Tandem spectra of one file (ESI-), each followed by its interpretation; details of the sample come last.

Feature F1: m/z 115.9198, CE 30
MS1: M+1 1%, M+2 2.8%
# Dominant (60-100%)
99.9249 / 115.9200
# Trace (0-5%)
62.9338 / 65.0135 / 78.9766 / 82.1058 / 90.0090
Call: Reads as inorganic or metal-containing ion. Eluted at 12.7 min.

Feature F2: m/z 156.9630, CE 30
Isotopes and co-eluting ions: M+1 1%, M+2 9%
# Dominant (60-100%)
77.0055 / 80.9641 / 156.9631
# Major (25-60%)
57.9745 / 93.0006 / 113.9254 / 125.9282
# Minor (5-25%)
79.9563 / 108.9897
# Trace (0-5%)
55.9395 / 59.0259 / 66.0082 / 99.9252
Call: Reads as inorganic or metal-containing ion. Eluted at 12.7 min.

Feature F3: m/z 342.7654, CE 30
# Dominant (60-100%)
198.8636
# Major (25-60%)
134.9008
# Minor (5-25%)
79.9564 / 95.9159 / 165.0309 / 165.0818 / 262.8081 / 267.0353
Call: Reads as inorganic or metal-containing ion. Eluted at 12.7 min.

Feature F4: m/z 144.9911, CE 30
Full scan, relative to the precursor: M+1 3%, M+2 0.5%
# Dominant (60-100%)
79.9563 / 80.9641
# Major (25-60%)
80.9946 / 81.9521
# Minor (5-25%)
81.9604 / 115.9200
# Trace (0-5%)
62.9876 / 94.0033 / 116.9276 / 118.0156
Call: Reads as inorganic or metal-containing ion. Eluted at 12.8 min.

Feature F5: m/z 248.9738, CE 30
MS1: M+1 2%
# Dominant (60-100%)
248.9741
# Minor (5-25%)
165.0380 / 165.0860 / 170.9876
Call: Reads as inorganic or metal-containing ion. This scan alone may not settle the call. Eluted at 12.8 min.

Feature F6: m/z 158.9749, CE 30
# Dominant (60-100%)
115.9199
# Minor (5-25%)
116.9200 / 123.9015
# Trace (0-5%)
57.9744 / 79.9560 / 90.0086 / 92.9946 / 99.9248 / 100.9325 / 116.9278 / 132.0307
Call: Reads as inorganic or metal-containing ion. The spectrum may be mixed. Eluted at 12.8 min.

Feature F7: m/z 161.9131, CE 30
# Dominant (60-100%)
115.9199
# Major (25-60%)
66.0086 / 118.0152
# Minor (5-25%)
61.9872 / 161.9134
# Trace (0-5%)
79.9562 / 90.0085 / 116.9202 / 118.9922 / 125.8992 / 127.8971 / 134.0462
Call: Reads as inorganic or metal-containing ion. Eluted at 12.8 min.

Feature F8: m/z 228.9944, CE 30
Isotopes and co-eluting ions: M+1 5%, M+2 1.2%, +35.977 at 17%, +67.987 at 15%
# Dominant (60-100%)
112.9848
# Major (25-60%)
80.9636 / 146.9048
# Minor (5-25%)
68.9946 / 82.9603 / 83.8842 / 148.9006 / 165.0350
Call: Reads as inorganic or metal-containing ion. Eluted at 12.8 min.

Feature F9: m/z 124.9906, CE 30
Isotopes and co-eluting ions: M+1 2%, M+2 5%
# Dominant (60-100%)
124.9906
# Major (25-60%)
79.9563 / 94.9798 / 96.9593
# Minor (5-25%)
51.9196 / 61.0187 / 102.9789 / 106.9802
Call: Reads as inorganic or metal-containing ion. Eluted at 12.8 min.

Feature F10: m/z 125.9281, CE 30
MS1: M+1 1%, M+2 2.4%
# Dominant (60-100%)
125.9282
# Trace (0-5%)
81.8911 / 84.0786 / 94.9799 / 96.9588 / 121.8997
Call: Reads as inorganic or metal-containing ion. Eluted at 12.8 min.

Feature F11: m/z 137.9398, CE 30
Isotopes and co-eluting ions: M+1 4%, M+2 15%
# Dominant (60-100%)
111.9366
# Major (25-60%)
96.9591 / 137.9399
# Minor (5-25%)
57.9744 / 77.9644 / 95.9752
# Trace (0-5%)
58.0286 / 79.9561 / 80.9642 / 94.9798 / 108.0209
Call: Reads as inorganic or metal-containing ion. Eluted at 12.8 min.

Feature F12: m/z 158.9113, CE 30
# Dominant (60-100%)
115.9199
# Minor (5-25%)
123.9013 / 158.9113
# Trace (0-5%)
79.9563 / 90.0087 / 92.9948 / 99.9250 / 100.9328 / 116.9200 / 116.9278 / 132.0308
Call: Reads as inorganic or metal-containing ion. The spectrum may be mixed. Eluted at 12.8 min.

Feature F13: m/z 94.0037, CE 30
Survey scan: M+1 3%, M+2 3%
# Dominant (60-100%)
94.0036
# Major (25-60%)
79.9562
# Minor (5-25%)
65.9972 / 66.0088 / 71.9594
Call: Reads as inorganic or metal-containing ion. This scan alone may not settle the call. Eluted at 12.8 min.

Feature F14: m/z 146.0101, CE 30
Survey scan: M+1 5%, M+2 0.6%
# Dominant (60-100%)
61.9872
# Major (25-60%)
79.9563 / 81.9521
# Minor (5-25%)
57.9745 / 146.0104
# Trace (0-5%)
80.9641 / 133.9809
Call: Reads as inorganic or metal-containing ion. Eluted at 12.8 min.

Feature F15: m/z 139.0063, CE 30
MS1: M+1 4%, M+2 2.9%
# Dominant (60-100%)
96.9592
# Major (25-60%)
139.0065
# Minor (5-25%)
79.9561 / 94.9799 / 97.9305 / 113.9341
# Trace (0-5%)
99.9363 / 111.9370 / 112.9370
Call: Precursor loses C3H6 to 96.9592. Peaks explained: 96.9592 HO4S-, 94.9799 CH3O3S-. Likely formula C3H8O4S ([M-H]-, ion C3H7O4S-). Eluted at 12.8 min.
Structure candidates for C3H8O4S [M-H]-, most likely first: propan-2-yl hydrogen sulfate, CC(C)OS(=O)(=O)O: 24%; propyl hydrogen sulfate, CCCOS(=O)(=O)O: 21%; 2-hydroxypropane-1-sulfonic acid, CC(O)CS(=O)(=O)O: 5%; something else: 50%

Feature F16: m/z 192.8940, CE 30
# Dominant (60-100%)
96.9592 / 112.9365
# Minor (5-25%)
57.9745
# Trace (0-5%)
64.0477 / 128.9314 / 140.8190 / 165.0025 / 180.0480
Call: Reads as inorganic or metal-containing ion. Eluted at 12.8 min.

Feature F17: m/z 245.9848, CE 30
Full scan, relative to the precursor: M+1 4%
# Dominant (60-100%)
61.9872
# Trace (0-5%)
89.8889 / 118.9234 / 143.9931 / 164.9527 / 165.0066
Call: Reads as inorganic or metal-containing ion. This scan alone may not settle the call. Eluted at 12.8 min.

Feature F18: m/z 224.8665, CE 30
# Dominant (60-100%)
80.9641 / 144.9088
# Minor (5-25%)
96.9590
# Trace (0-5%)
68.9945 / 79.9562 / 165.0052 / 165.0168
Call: Reads as inorganic or metal-containing ion. Eluted at 12.8 min.

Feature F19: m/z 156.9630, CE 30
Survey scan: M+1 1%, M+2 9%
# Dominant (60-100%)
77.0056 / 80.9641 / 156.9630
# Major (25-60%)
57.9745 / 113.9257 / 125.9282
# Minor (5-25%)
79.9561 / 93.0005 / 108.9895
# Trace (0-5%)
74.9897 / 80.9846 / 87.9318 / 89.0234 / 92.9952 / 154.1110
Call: Reads as inorganic or metal-containing ion. Eluted at 12.8 min.

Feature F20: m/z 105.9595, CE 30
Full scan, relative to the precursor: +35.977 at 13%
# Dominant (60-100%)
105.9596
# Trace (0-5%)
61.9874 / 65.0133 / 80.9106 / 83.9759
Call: Reads as inorganic or metal-containing ion. Eluted at 12.8 min.

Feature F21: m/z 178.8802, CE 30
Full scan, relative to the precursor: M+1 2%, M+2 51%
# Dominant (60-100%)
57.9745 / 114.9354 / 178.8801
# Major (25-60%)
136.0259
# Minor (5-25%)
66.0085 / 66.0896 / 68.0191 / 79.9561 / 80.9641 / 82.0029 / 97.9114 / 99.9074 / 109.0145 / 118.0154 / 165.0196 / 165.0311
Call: Reads as inorganic or metal-containing ion. Eluted at 12.8 min.

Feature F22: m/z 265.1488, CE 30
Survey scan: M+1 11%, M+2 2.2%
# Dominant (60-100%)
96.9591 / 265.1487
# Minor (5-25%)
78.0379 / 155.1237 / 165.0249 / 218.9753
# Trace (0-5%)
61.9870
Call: Candidate ion formulas, none certain: C12H25O4S-, score 0.27. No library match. Eluted at 12.8 min.

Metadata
Mass spectrometer: Thermo Q Exactive Orbitrap
Preparation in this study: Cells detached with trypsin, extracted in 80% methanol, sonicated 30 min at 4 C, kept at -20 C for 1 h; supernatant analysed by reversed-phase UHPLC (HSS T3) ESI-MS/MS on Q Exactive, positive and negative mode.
Run type: pooled QC
Method: negative mode, reversed phase
Sample: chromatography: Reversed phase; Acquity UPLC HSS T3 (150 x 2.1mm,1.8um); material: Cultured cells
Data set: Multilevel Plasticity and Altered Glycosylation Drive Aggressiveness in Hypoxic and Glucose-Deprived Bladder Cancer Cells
